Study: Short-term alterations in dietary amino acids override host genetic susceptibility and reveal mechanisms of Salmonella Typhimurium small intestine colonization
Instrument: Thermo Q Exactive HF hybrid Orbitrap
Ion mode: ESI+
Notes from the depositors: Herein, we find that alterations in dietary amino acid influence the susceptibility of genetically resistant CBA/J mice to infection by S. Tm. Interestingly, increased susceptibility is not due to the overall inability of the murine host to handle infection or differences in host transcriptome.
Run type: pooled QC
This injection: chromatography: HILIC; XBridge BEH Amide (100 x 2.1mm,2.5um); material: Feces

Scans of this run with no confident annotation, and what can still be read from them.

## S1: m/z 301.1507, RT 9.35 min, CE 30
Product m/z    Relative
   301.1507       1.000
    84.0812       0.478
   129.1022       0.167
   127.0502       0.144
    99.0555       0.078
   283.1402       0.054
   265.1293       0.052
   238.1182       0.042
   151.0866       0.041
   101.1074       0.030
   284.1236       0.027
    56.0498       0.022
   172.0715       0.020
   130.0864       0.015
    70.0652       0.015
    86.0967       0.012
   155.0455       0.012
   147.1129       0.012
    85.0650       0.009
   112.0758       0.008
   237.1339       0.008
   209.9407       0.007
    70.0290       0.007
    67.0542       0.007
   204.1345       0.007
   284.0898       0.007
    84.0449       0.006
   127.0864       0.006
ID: C12H21N4O5+; most likely C12H20N4O5 as [M+H]+. No structure assigned. Class: Carboxylic acids and derivatives.
Peak formulas, by exact mass: 301.1507 = precursor; 284.1236 = C12H18N3O5+ loss of NH3; 283.1402 = C12H19N4O4+ loss of H2O; 265.1293 = C12H17N4O3+ loss of 2 H2O; 238.1182 = C11H16N3O3+ loss of CH5NO2; 172.0715 = C6H10N3O3+; 151.0866 = C8H11N2O+; 129.1022 = C6H13N2O+; 127.0502 = C5H7N2O2+; 101.1074 = C5H13N2+; 99.0555 = C4H7N2O+; 84.0812 = C5H10N+; 56.0498 = C3H6N+

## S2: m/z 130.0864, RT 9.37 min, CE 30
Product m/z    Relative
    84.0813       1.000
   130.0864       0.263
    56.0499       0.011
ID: Ion formula C6H12NO2+; adduct and structure open. Class: Carboxylic acids and derivatives. Possibly formed in the source.
Peak formulas, by exact mass: 130.0864 = precursor; 84.0813 = C5H10N+ loss of CH2O2

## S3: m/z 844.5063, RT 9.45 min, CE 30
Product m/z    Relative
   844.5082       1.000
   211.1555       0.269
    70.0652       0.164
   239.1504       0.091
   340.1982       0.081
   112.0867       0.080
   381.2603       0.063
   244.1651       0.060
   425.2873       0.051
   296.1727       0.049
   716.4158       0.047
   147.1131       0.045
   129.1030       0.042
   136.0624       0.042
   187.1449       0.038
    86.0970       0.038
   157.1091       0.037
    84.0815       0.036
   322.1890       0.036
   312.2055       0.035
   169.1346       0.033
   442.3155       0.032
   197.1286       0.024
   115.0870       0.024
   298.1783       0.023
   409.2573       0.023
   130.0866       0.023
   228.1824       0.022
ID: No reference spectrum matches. No confident formula. Small ions: 147.1131 C6H15N2O2+, 130.0866 C6H12NO2+, 115.0870 C5H11N2O+, 112.0867 C5H10N3+, 86.0970 C5H12N+, 70.0652 C4H8N+. Possible markers: 70.0652 (proline immonium).

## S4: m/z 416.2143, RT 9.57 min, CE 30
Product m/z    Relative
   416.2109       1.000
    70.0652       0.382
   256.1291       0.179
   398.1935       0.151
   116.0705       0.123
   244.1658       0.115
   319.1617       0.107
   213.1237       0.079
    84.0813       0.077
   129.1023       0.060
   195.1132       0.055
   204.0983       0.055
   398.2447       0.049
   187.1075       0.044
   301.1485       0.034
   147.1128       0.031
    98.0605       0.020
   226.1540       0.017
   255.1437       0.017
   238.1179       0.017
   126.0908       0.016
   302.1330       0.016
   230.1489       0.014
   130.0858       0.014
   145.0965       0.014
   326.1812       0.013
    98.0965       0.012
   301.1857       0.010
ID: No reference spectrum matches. No confident formula. Small ions: 147.1128 C6H15N2O2+, 129.1023 C6H13N2O+, 116.0705 C5H10NO2+, 98.0605 C5H8NO+, 84.0813 C5H10N+, 70.0652 C4H8N+. Possible markers: 84.0813 (lysine or pipecolate immonium), 70.0652 (proline immonium).

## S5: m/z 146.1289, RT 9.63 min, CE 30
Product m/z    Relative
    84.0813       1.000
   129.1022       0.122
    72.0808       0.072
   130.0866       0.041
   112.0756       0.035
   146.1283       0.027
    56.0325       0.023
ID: [M+H]+ of C6H15N3O; best candidate, uncertain: Lysinamide, NCCCCC(N)C(N)=O. Class: Carboxylic acids and derivatives.
Peak formulas, by exact mass: 146.1283 = precursor; 129.1022 = C6H13N2O+ loss of NH3; 84.0813 = C5H10N+ loss of CH6N2O; 72.0808 = C4H10N+ loss of C2H6N2O
Candidates for C6H15N3O [M+H]+, with the chance of each: 0.66 Lysinamide, NCCCCC(N)C(N)=O; 0.34 none of these

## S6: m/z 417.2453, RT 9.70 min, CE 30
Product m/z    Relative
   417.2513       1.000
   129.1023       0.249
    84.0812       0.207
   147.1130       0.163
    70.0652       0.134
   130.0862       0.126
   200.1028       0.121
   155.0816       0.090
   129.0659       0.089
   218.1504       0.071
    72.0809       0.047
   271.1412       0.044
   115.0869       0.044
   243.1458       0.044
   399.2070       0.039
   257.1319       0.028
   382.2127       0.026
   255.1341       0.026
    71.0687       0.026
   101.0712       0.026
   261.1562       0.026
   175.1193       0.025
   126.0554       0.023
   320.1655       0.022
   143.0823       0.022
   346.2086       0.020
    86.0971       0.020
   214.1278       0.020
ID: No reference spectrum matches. Candidate ion formulas, none certain: C17H33N6O6+ (87% of fragment height). Small ions: 155.0816 C7H11N2O2+, 147.1130 C6H15N2O2+, 130.0862 C6H12NO2+, 129.1023 C6H13N2O+, 129.0659 C5H9N2O2+, 126.0554 C6H8NO2+, 115.0869 C5H11N2O+, 101.0712 C4H9N2O+, 84.0812 C5H10N+, 72.0809 C4H10N+, 70.0652 C4H8N+. Possible markers: 84.0812 (lysine or pipecolate immonium), 70.0652 (proline immonium).

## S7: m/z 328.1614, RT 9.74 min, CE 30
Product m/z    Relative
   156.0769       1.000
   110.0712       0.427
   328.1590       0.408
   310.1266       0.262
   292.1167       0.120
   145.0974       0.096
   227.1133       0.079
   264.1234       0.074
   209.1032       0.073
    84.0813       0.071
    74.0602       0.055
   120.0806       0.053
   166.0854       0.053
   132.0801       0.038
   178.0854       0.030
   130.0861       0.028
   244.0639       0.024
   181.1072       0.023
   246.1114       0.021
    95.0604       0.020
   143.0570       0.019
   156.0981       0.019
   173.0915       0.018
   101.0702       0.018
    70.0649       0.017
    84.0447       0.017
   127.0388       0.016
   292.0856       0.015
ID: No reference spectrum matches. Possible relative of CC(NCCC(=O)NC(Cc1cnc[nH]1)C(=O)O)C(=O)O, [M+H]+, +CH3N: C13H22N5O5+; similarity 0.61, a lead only. Candidate ion formulas, none certain: C13H22N5O5+ (78% of fragment height). If right, neutral C13H21N5O5, [M+H]+. Under C13H22N5O5+: peaks explained: 227.1133 C9H15N4O3+, 209.1032 C9H13N4O2+, 156.0769 C6H10N3O2+, 145.0974 C6H13N2O2+, 120.0806 C8H10N+, 110.0712 C5H8N3+, 84.0813 C5H10N+, 74.0602 C3H8NO+.

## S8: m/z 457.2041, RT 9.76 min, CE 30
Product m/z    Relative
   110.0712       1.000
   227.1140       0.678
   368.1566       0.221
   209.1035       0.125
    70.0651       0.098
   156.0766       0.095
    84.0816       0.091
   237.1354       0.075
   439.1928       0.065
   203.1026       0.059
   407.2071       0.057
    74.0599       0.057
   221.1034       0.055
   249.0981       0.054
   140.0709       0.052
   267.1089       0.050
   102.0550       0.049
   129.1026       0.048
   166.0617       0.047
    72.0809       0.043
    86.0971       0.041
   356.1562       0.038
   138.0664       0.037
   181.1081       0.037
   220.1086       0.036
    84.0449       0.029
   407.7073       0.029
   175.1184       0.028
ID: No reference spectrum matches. Candidate ion formulas, none certain: C18H29N6O8+ (92% of fragment height). If right, neutral C18H28N6O8, [M+H]+. Under C18H29N6O8+: assigned ions: 439.1928 C18H27N6O7+, 368.1566 C15H22N5O6+, 267.1089 C11H15N4O4+, 249.0981 C11H13N4O3+, 237.1354 C11H17N4O2+, 227.1140 C9H15N4O3+, 221.1034 C10H13N4O2+, 209.1035 C9H13N4O2+, 203.1026 C8H15N2O4+, 166.0617 C7H8N3O2+, 156.0766 C6H10N3O2+, 140.0709 C7H10NO2+, 129.1026 C6H13N2O+, 110.0712 C5H8N3+, 102.0550 C4H8NO2+, 86.0971 C5H12N+, 84.0816 C5H10N+, 74.0599 C3H8NO+, 72.0809 C4H10N+, 70.0651 C4H8N+.
